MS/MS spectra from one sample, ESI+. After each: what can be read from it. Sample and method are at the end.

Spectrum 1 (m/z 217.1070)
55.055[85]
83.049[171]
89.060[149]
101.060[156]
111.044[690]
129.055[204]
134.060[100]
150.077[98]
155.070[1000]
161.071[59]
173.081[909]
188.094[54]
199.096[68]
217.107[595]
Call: [M+H]+ of C10H16O5; best candidate, uncertain: Lactone G (AA-DEG), O=C1CCCCC(=O)OCCOCCO1. tR 160 s.
Structure candidates for C10H16O5 [M+H]+, most likely first: Lactone G (AA-DEG), O=C1CCCCC(=O)OCCOCCO1 0.61; something else 0.39
Peaks: 55.055 = C4H7+; 83.049 = C5H7O+; 89.060 = C4H9O2+; 101.060 = C5H9O2+; 111.044 = C6H7O2+; 129.055 = C6H9O3+ (C4H8O2 lost); 155.070 = C8H11O3+ (C2H6O2 lost); 173.081 = C8H13O4+ (C2H4O lost); 199.096 = C10H15O4+ (H2O lost); 217.107 = C10H17O5+ precursor

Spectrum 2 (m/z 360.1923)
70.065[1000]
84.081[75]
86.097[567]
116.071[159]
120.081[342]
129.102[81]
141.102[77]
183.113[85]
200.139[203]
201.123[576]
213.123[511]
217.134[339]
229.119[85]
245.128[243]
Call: Likely Phe-Pro-Pro, NC(Cc1ccccc1)C(=O)N1CCCC1C(=O)N1CCCC1C(=O)O or a close isomer (C19H25N3O4, [M+H]+). Likely class: Polypeptides. tR 161 s.
Structure candidates for C19H25N3O4 [M+H]+, most likely first: Phe-Pro-Pro, NC(Cc1ccccc1)C(=O)N1CCCC1C(=O)N1CCCC1C(=O)O 0.71; something else 0.29
Peaks: 70.065 = C4H8N+; 84.081 = C5H10N+; 86.097 = C5H12N+; 116.071 = C5H10NO2+; 120.081 = C8H10N+; 129.102 = C6H13N2O+; 141.102 = C7H13N2O+; 183.113 = C9H15N2O2+; 200.139 = C9H18N3O2+; 201.123 = C9H17N2O3+; 213.123 = C10H17N2O3+; 217.134 = C13H17N2O+; 229.119 = C10H17N2O4+; 245.128 = C14H17N2O2+

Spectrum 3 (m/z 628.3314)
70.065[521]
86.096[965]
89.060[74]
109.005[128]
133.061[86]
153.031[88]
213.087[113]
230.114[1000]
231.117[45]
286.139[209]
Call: Fragments with one fitting formula: 89.060 C4H9O2+, 86.096 C5H12N+, 70.065 C4H8N+. Possible markers: 86.096 (leucine or isoleucine immonium), 70.065 (proline immonium). tR 161 s.

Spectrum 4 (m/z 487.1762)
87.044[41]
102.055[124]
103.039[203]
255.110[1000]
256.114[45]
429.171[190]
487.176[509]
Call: Fragments with one fitting formula: 103.039 C4H7O3+, 102.055 C4H8NO2+. tR 162 s.

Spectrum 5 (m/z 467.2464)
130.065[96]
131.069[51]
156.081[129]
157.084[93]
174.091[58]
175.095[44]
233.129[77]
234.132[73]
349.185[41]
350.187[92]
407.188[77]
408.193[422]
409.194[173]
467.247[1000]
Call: Ion formula probably C20H36N4NaO7+. This ion alone may not settle the call. tR 162 s.
Peaks: 130.065 = C9H8N+; 156.081 = C11H10N+; 174.091 = C11H12NO+; 175.095 = C7H12N4Na+; 233.129 = C13H17N2O2+; 349.185 = C15H26N4NaO4+; 407.188 = C17H28N4NaO6+ (C3H8O lost); 467.247 = C20H36N4NaO7+ precursor

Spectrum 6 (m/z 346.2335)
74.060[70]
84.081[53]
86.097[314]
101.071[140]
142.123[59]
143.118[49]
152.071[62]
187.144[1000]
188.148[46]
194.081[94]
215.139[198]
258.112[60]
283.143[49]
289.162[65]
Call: [M+H]+ of C16H31N3O5; a weak lead is Thr-Leu-Ile, CCC(C)C(NC(=O)C(CC(C)C)NC(=O)C(N)C(C)O)C(=O)O or something close to it. Likely class: Polypeptides. tR 163 s.
Structure candidates for C16H31N3O5 [M+H]+, most likely first: Thr-Ile-Ile, CCC(C)C(NC(=O)C(NC(=O)C(N)C(C)O)C(C)CC)C(=O)O 0.13; Thr-Ile-Leu, CCC(C)C(NC(=O)C(N)C(C)O)C(=O)NC(CC(C)C)C(=O)O 0.07; Thr-Leu-Ile, CCC(C)C(NC(=O)C(CC(C)C)NC(=O)C(N)C(C)O)C(=O)O 0.05; something else 0.75
Peaks: 74.060 = C3H8NO+; 84.081 = C5H10N+; 86.097 = C5H12N+; 101.071 = C4H9N2O+; 142.123 = C8H16NO+; 143.118 = C7H15N2O+; 152.071 = C8H10NO2+; 187.144 = C9H19N2O2+; 215.139 = C10H19N2O3+

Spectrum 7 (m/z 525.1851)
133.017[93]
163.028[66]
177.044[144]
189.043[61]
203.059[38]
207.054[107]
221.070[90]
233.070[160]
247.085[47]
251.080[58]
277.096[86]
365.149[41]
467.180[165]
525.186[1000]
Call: Unassigned. tR 165 s.

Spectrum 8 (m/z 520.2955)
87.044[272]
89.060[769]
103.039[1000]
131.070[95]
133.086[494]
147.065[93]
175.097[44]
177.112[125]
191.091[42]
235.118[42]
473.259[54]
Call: Likely formula C21H42O13 ([M+NH4]+, ion C21H46NO13+). This scan alone may not settle the call. tR 166 s.
Peaks: 87.044 = C4H7O2+; 89.060 = C4H9O2+; 103.039 = C4H7O3+; 131.070 = C6H11O3+; 147.065 = C6H11O4+; 175.097 = C8H15O4+; 177.112 = C8H17O4+; 191.091 = C8H15O5+; 235.118 = C10H19O6+; 473.259 = C20H41O12+ (CH5NO lost)

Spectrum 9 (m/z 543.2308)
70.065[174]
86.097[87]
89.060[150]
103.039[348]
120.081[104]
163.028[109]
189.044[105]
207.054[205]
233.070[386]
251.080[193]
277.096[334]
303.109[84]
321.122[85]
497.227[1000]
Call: Ion formula probably C26H36N2NaO9+. This ion alone may not settle the call. tR 166 s.
Peaks: 70.065 = C4H8N+; 86.097 = C5H12N+; 89.060 = C4H9O2+; 103.039 = C4H7O3+; 120.081 = C8H10N+; 207.054 = C11H8N2NaO+; 233.070 = C13H10N2NaO+; 277.096 = C15H14N2NaO2+; 303.109 = C17H16N2NaO2+; 321.122 = C17H18N2NaO3+; 497.227 = C25H34N2NaO7+ (CH2O2 lost)

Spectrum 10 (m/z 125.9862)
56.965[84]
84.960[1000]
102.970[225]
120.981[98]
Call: Likely calcium adduct ion: CaC3H4NO2+. tR 168 s.

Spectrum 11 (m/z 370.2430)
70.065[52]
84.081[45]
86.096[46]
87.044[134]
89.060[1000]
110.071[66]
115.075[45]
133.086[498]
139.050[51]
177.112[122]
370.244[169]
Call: Likely formula C16H32O8 ([M+NH4]+, ion C16H36NO8+). tR 168 s.
Structure candidates, most likely first: 1,4,7,10,13,16,19,22-octaoxacyclotetracosane, C1COCCOCCOCCOCCOCCOCCOCCO1 as [M+NH4]+ 0.35; NCCOCCOCCOCCOCCOCCOCCOCCO as [M+H]+ 0.04; something else 0.61
Peaks: 87.044 = C4H7O2+; 89.060 = C4H9O2+; 115.075 = C6H11O2+; 177.112 = C8H17O4+; 370.244 = C16H36NO8+ precursor

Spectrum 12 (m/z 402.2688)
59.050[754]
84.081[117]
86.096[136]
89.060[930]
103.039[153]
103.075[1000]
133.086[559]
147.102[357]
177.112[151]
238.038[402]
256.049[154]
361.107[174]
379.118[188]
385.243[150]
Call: [M+NH4]+ of C17H36O9; best candidate, uncertain: COCCOCCOCCOCCOCCOCCOCCOCCO. Likely class: Organooxygen compounds. tR 169 s.
Structure candidates for C17H36O9 [M+NH4]+, most likely first: COCCOCCOCCOCCOCCOCCOCCOCCO 0.67; something else 0.33
Peaks: 59.050 = C3H7O+; 89.060 = C4H9O2+; 103.039 = C4H7O3+; 103.075 = C5H11O2+; 147.102 = C7H15O3+; 177.112 = C8H17O4+; 385.243 = C17H37O9+ (NH3 lost)

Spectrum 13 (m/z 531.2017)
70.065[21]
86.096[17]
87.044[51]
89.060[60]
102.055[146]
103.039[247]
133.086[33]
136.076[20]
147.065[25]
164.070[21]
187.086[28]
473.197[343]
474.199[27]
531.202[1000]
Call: Fragments with one fitting formula: 136.076 C8H10NO+, 103.039 C4H7O3+, 102.055 C4H8NO2+, 89.060 C4H9O2+, 87.044 C4H7O2+, 70.065 C4H8N+. Possible markers: 89.060 (polyethylene glycol unit). Ranked ion formulas (unconfirmed): C19H35N2O15+ (score 0.39, explains 93%). tR 169 s.

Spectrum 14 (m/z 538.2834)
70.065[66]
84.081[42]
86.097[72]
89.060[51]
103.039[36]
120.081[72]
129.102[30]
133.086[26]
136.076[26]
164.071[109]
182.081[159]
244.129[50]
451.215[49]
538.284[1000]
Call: Fragments with one fitting formula: 136.076 C8H10NO+, 120.081 C8H10N+, 103.039 C4H7O3+, 89.060 C4H9O2+, 86.097 C5H12N+, 84.081 C5H10N+, 70.065 C4H8N+. Possible markers: 136.076 (tyrosine immonium), 120.081 (phenylalanine immonium), 89.060 (polyethylene glycol unit). tR 170 s.

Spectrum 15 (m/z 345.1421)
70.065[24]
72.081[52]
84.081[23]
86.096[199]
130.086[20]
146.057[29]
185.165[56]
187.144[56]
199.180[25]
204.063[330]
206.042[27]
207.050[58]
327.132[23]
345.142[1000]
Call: Fragments with one fitting formula: 86.096 C5H12N+, 84.081 C5H10N+, 72.081 C4H10N+, 70.065 C4H8N+. Possible markers: 86.096 (leucine or isoleucine immonium). Ranked ion formulas (unconfirmed): C16H22N2NaO5+ (score 0.20, explains 90%). tR 170 s.

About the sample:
Species: Homo sapiens
Acquired on: Q Exactive
Study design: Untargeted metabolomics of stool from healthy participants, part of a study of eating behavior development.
Sample metadata: material: stool; method: C18 RP-UHPLC, Q Exactive, positive mode; clinical group: healthy; extract: ethanol-water (9:1)
Project: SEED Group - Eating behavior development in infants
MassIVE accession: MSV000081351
